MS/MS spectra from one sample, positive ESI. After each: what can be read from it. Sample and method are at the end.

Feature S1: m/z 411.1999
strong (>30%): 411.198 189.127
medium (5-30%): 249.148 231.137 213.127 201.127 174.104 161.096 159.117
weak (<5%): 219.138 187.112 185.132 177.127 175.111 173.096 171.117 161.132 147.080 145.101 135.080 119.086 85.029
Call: Formula candidates: C21H31O8+ (score 0.45, explains 100%). Precursor loses C6H10O5 to 249.148, C6H12O6 to 231.137. Low-mass fragments fit 171.117 C13H15+, 159.117 C12H15+, 135.080 C9H11O+, 119.086 C9H11+, 85.029 C4H5O2+. Eluted at 189 s.

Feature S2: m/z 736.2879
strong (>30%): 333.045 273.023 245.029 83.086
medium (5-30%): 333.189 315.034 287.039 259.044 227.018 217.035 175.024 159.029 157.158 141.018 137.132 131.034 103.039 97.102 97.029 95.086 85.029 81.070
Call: Low-mass fragments fit 141.018 C6H5O4+, 137.132 C10H17+, 103.039 C4H7O3+, 97.102 C7H13+, 97.029 C5H5O2+, 95.086 C7H11+, 85.029 C4H5O2+, 83.086 C6H11+, 81.070 C6H9+. Eluted at 189 s.

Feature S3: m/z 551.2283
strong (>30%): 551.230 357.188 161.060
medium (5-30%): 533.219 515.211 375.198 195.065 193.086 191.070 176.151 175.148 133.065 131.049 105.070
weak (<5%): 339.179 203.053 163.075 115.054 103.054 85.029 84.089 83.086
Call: Best ion formula, uncertain: C22H40NaO14+. A better scan would help confirm this. Estimated probability 0.65. Eluted at 190 s.
Assigned peaks: 83.086 C6H11+ | 85.029 C4H5O2+ | 103.054 C8H7+ | 105.070 C8H9+ | 115.054 C9H7+ | 131.049 C9H7O+ | 133.065 C9H9O+ | 161.060 C10H9O2+ | 163.075 C10H11O2+ | 175.148 C13H19+ | 191.070 C11H11O3+ | 193.086 C11H13O3+ | 195.065 C10H11O4+ | 203.053 C6H12NaO6+ | 339.179 C16H28NaO6+ | 357.188 C16H30NaO7+ | 375.198 C16H32NaO8+ | 533.219 C22H38NaO13+ loss of H2O | 551.230 precursor

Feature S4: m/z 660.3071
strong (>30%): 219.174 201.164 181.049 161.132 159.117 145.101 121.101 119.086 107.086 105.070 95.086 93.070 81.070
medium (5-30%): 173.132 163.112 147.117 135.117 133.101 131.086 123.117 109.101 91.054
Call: Formula candidates: C27H50NO17+ (score 0.70, explains 100%). The first would be C27H46O17 as [M+NH4]+. If C27H50NO17+: assigned ions: 219.174 C15H23O+, 201.164 C15H21+, 181.049 C9H9O4+, 173.132 C13H17+, 163.112 C11H15O+, 161.132 C12H17+, 159.117 C12H15+, 147.117 C11H15+, 145.101 C11H13+, 135.117 C10H15+, 133.101 C10H13+, 131.086 C10H11+, 123.117 C9H15+, 121.101 C9H13+, 119.086 C9H11+, 109.101 C8H13+, 107.086 C8H11+, 105.070 C8H9+, 95.086 C7H11+, 93.070 C7H9+, 91.054 C7H7+, 81.070 C6H9+. Eluted at 190 s.

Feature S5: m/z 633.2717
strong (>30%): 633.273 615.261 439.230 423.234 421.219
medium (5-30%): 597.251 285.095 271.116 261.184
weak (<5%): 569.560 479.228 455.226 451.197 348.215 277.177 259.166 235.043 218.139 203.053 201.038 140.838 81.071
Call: Best ion formula, uncertain: C27H46NaO15+. A better scan would help confirm this. Estimated probability 0.59. Eluted at 191 s.
Assigned peaks: 81.071 C6H9+ | 201.038 C6H10NaO6+ | 203.053 C6H12NaO6+ | 235.043 C6H12NaO8+ | 261.184 C15H26NaO2+ | 271.116 C11H20NaO6+ | 277.177 C15H26NaO3+ | 285.095 C11H18NaO7+ | 421.219 C21H34NaO7+ | 423.234 C21H36NaO7+ | 439.230 C21H36NaO8+ | 479.228 C25H35O9+ | 615.261 C27H44NaO14+ loss of H2O | 633.273 precursor

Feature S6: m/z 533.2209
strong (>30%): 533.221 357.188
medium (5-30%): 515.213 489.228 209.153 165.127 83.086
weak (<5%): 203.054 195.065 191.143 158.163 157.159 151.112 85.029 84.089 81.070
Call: Formula candidates: C29H33N4O4S+ (score 0.12, explains 81%). Low-mass fragments fit 165.127 C11H17O+, 83.086 C6H11+. Eluted at 192 s.

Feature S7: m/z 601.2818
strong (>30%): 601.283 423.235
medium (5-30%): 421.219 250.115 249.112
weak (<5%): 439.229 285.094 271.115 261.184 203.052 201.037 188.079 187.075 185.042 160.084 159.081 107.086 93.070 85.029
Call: Best ion formula, uncertain: C27H46NaO13+. Estimated probability 0.66. Eluted at 193 s.
Assigned peaks: 203.052 C6H12NaO6+ | 249.112 C14H17O4+ | 271.115 C11H20NaO6+ | 421.219 C21H34NaO7+ | 423.235 C21H36NaO7+ | 439.229 C21H36NaO8+ | 601.283 precursor

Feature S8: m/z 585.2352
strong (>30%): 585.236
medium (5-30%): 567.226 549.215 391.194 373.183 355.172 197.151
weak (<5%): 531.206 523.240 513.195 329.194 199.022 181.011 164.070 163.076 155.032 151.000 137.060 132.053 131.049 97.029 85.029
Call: Best ion formula, uncertain: C22H42NaO16+. This ion alone may not settle the call. Estimated probability 0.76. Eluted at 194 s.
Assigned peaks: 85.029 C4H5O2+ | 131.049 C9H7O+ | 155.032 C5H8NaO4+ | 163.076 C10H11O2+ | 197.151 C10H22NaO2+ | 199.022 C6H8NaO6+ | 329.194 C15H30NaO6+ | 355.172 C16H28NaO7+ | 373.183 C16H30NaO8+ | 391.194 C16H32NaO9+ | 567.226 C22H40NaO15+ loss of H2O | 585.236 precursor

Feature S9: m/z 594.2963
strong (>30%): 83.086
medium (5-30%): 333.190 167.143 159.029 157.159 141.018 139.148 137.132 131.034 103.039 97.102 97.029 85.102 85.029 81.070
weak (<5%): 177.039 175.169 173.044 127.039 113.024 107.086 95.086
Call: Best ion formula, uncertain: C23H48NO16+. This ion alone may not settle the call. Estimated probability 0.74. Eluted at 195 s.
Assigned peaks: 81.070 C6H9+ | 83.086 C6H11+ | 85.029 C4H5O2+ | 85.102 C6H13+ | 95.086 C7H11+ | 97.029 C5H5O2+ | 97.102 C7H13+ | 103.039 C4H7O3+ | 113.024 C5H5O3+ | 127.039 C6H7O3+ | 131.034 C5H7O4+ | 137.132 C10H17+ | 139.148 C10H19+ | 141.018 C6H5O4+ | 157.159 C10H21O+ | 159.029 C6H7O5+ | 167.143 C11H19O+ | 173.044 C7H9O5+ | 175.169 C10H23O2+

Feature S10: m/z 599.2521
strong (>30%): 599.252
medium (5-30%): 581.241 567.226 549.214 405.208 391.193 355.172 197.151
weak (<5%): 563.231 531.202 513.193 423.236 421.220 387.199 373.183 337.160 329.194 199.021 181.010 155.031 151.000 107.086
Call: Formula candidates: C23H44NaO16+ (score 0.49, explains 94%). Precursor loses CH4O to 567.226, 2 H2O to 563.231. Low-mass fragments fit 107.086 C8H11+. Eluted at 196 s.

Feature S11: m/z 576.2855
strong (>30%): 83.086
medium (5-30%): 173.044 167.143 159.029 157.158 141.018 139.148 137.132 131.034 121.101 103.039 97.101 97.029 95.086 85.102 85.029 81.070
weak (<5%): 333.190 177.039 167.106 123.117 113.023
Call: Ion C23H46NO15+, likely [M+NH4]+ of C23H42O15; structure open. Estimated probability 0.77. Eluted at 197 s.
Assigned peaks: 81.070 C6H9+ | 83.086 C6H11+ | 85.029 C4H5O2+ | 85.102 C6H13+ | 95.086 C7H11+ | 97.029 C5H5O2+ | 97.101 C7H13+ | 103.039 C4H7O3+ | 113.023 C5H5O3+ | 121.101 C9H13+ | 123.117 C9H15+ | 131.034 C5H7O4+ | 137.132 C10H17+ | 139.148 C10H19+ | 141.018 C6H5O4+ | 157.158 C10H21O+ | 159.029 C6H7O5+ | 167.143 C11H19O+ | 173.044 C7H9O5+ | 177.039 C6H9O6+

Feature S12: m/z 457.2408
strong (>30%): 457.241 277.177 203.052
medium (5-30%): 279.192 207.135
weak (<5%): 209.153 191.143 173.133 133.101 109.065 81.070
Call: Ion C21H38NaO9+, likely [M+Na]+ of C21H38O9; structure open. A better scan would help confirm this. Estimated probability 0.90. Eluted at 197 s.
Assigned peaks: 109.065 C7H9O+ | 191.143 C13H19O+ | 203.052 C6H12NaO6+ | 207.135 C11H20NaO2+ | 209.153 C13H21O2+ | 277.177 C15H26NaO3+ | 279.192 C15H28NaO3+ | 457.241 precursor

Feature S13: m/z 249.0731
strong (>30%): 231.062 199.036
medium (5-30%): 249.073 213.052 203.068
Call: Tentatively Genipin, COC(=O)C1=COC(O)C2C(CO)=CCC12 (C11H14O5, [M+Na]+). Class: Prenol lipids. Estimated probability 0.58. Eluted at 197 s.
Ranked candidates for C11H14O5 [M+Na]+: 58% Genipin, COC(=O)C1=COC(O)C2C(CO)=CCC12 | 7% COC(=O)C1=C2CCC(C)=C2C(O)OC1O | 35% not listed
Assigned peaks: 203.068 C10H12NaO3+ loss of CH2O2 | 231.062 C11H12NaO4+ loss of H2O | 249.073 precursor

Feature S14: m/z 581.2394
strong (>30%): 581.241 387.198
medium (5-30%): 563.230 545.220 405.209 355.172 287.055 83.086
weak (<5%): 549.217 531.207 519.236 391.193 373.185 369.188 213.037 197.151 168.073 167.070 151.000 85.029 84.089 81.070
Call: Best ion formula, uncertain: C23H42NaO15+. This ion alone may not settle the call. Estimated probability 0.69. Eluted at 198 s.
Assigned peaks: 83.086 C6H11+ | 167.070 C9H11O3+ | 197.151 C10H22NaO2+ | 287.055 C15H11O6+ | 355.172 C16H28NaO7+ | 373.185 C16H30NaO8+ | 387.198 C17H32NaO8+ | 405.209 C17H34NaO9+ | 563.230 C23H40NaO14+ loss of H2O | 581.241 precursor

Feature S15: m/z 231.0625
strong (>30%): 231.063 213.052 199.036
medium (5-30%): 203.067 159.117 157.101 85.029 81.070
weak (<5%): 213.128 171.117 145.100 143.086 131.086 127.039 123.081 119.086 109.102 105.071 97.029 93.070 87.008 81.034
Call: Ion C11H12NaO4+, likely [M+Na]+ of C11H12O4; structure open. A better scan would help confirm this. Estimated probability 0.79. Eluted at 199 s.
Assigned peaks: 81.034 C5H5O+ | 81.070 C6H9+ | 85.029 C4H5O2+ | 93.070 C7H9+ | 97.029 C5H5O2+ | 199.036 C10H8NaO3+ loss of CH4O | 203.067 C10H12NaO3+ loss of CO | 213.052 C11H10NaO3+ loss of H2O | 231.063 precursor

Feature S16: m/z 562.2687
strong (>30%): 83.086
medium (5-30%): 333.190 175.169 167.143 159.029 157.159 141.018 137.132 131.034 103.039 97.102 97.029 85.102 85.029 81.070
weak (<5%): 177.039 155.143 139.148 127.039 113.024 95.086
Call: Ion C22H44NO15+, likely [M+NH4]+ of C22H40O15; structure open. Estimated probability 0.82. Eluted at 199 s.
Assigned peaks: 81.070 C6H9+ | 83.086 C6H11+ | 85.029 C4H5O2+ | 85.102 C6H13+ | 97.029 C5H5O2+ | 97.102 C7H13+ | 103.039 C4H7O3+ | 131.034 C5H7O4+ | 137.132 C10H17+ | 139.148 C10H19+ | 141.018 C6H5O4+ | 157.159 C10H21O+ | 159.029 C6H7O5+ | 167.143 C11H19O+ | 175.169 C10H23O2+ | 177.039 C6H9O6+ | 333.190 C16H29O7+

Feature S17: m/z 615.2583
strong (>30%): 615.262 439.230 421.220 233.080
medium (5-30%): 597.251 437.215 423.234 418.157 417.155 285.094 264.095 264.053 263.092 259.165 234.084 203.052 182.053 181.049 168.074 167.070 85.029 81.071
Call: Formula candidates: C33H39F3N2O4P+ (score 0.47, explains 100%). Low-mass fragments fit 85.029 C4H5O2+, 81.071 C6H9+. Eluted at 199 s.

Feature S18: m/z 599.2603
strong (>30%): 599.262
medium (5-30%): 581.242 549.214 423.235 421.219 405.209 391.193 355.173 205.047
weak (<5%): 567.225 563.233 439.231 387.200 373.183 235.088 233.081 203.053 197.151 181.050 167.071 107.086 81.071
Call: Low-mass fragments fit 167.071 C9H11O3+, 107.086 C8H11+. Eluted at 200 s.

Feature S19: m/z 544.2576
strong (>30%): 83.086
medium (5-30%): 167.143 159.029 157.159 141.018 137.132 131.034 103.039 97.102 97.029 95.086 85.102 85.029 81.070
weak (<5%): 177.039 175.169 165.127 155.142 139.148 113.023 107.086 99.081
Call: Best ion formula, uncertain: C22H42NO14+. This ion alone may not settle the call. Estimated probability 0.74. Eluted at 200 s.
Assigned peaks: 81.070 C6H9+ | 83.086 C6H11+ | 85.029 C4H5O2+ | 85.102 C6H13+ | 95.086 C7H11+ | 97.029 C5H5O2+ | 97.102 C7H13+ | 103.039 C4H7O3+ | 131.034 C5H7O4+ | 137.132 C10H17+ | 139.148 C10H19+ | 141.018 C6H5O4+ | 157.159 C10H21O+ | 159.029 C6H7O5+ | 167.143 C11H19O+ | 175.169 C10H23O2+

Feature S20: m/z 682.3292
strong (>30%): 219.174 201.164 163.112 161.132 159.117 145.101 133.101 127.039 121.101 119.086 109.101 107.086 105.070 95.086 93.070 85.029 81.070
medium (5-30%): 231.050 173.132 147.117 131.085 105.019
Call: Best ion formula, uncertain: C30H52NO16+. Estimated probability 0.75. Eluted at 201 s.
Assigned peaks: 81.070 C6H9+ | 85.029 C4H5O2+ | 93.070 C7H9+ | 95.086 C7H11+ | 105.019 C3H5O4+ | 105.070 C8H9+ | 107.086 C8H11+ | 109.101 C8H13+ | 119.086 C9H11+ | 121.101 C9H13+ | 127.039 C6H7O3+ | 131.085 C10H11+ | 133.101 C10H13+ | 145.101 C11H13+ | 147.117 C11H15+ | 159.117 C12H15+ | 161.132 C12H17+ | 163.112 C11H15O+ | 173.132 C13H17+ | 201.164 C15H21+ | 219.174 C15H23O+ | 231.050 C9H11O7+

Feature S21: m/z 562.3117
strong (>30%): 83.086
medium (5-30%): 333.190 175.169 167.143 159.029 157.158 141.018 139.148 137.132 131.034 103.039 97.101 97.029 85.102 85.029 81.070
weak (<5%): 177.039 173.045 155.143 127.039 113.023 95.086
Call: Formula candidates: C29H44N3O8+ (score 0.48, explains 100%); C27H49NO9P+ (score 0.10, explains 100%). Low-mass fragments fit 167.143 C11H19O+, 157.158 C10H21O+, 139.148 C10H19+, 137.132 C10H17+, 103.039 C4H7O3+, 97.101 C7H13+, 97.029 C5H5O2+, 85.102 C6H13+, 85.029 C4H5O2+, 83.086 C6H11+, 81.070 C6H9+. Eluted at 203 s.

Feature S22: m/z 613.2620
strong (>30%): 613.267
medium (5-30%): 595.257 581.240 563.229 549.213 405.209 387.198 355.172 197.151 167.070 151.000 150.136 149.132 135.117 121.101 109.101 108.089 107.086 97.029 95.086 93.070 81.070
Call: Low-mass fragments fit 149.132 C11H17+, 135.117 C10H15+, 121.101 C9H13+, 109.101 C8H13+, 107.086 C8H11+, 97.029 C5H5O2+, 95.086 C7H11+, 93.070 C7H9+, 81.070 C6H9+. Eluted at 204 s.

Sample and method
Organism or sample type: Stachytarpheta cayennensis
Instrument: Q Exactive
Extract: methanol-water (4:1)
Material: plant
Method: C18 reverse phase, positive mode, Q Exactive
Latitude and longitude as deposited: 21.59 N, 157.96 W
Study: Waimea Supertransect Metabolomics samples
